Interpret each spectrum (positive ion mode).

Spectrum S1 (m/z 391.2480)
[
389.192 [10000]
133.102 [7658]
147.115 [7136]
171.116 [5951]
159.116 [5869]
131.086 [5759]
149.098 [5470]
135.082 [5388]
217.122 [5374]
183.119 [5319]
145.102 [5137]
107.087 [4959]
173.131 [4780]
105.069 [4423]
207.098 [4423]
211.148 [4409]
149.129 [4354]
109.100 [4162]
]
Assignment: Composition C23H35O5+; not identified further. Eluted at 247 s.

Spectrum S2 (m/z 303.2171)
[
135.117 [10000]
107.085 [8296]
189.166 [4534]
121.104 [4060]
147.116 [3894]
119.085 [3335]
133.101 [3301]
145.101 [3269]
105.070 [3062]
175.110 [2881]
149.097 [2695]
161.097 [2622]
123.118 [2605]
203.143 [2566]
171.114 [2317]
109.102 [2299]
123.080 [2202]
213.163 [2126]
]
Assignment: C16H31O5+; most likely C16H30O5 as [M+H]+. No structure assigned. This scan alone may not settle the call. Estimated probability 0.72. Eluted at 193 s.
Peaks:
- 213.163 = C16H21+ (loss of H10O5)
- 203.143 = C14H19O+
- 149.097 = C10H13O+
- 123.118 = C9H15+
- 123.080 = C8H11O+
- 119.085 = C9H11+
- 109.102 = C8H13+
- 107.085 = C8H11+
- 105.070 = C8H9+

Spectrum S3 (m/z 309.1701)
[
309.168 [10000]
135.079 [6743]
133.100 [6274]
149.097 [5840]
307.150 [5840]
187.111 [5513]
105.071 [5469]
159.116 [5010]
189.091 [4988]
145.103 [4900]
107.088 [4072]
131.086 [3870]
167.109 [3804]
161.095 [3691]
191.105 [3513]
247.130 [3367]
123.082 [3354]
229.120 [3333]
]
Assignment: Ion formula probably C17H25O5+. Eluted at 192 s.

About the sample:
Source: Atta texana
Instrument: maXis
Method: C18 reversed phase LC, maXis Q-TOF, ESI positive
Extract: dichloromethane-methanol (2:1)
Setting: fungus garden layer D
Material: fungus garden
Project: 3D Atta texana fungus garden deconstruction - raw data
Keywords: Atta texana, Fungus-growing Atta texana
Accession: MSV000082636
